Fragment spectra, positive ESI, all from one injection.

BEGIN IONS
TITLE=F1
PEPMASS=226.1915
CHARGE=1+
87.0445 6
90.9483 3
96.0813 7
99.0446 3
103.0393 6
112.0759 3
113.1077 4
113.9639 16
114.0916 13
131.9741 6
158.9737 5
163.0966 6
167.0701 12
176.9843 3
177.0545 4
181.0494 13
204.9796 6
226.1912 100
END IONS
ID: Composition C12H24N3O+; not identified further. This scan alone may not settle the call. Retention time: 0.6 min.

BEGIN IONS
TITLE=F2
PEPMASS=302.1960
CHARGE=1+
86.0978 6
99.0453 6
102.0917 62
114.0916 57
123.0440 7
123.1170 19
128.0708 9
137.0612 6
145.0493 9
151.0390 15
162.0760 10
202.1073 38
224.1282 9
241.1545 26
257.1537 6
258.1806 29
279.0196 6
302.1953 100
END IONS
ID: Ion formula probably C15H28NO5+. Retention time: 0.6 min.
Fragment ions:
- 302.1953 = C15H28NO5+ precursor
- 224.1282 = C12H18NO3+ loss of C3H10O2
- 202.1073 = C9H16NO4+
- 162.0760 = C6H12NO4+
- 151.0390 = C8H7O3+
- 145.0493 = C6H9O4+
- 128.0708 = C6H10NO2+
- 123.1170 = C9H15+
- 123.0440 = C7H7O2+
- 114.0916 = C6H12NO+
- 102.0917 = C5H12NO+

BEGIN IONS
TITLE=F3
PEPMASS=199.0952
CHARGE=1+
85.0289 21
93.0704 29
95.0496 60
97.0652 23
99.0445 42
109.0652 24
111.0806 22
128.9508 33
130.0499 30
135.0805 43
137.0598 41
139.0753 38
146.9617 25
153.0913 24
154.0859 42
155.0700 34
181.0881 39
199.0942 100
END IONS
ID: Neutral losses: CH2O2 to 153.0913, C2H4O2 to 139.0753. Small ions: 130.0499 C5H8NO3+, 111.0806 C7H11O+, 109.0652 C7H9O+, 99.0445 C5H7O2+, 97.0652 C6H9O+, 95.0496 C6H7O+, 93.0704 C7H9+, 85.0289 C4H5O2+. Retention time: 0.6 min.

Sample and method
Listed for the study as a whole: Homo sapiens, environmental samples
Acquired on: Orbitrap (Q-Exactive)
Preparation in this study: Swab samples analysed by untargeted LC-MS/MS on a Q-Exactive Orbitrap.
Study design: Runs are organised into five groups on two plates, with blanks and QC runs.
Sample: material: swab
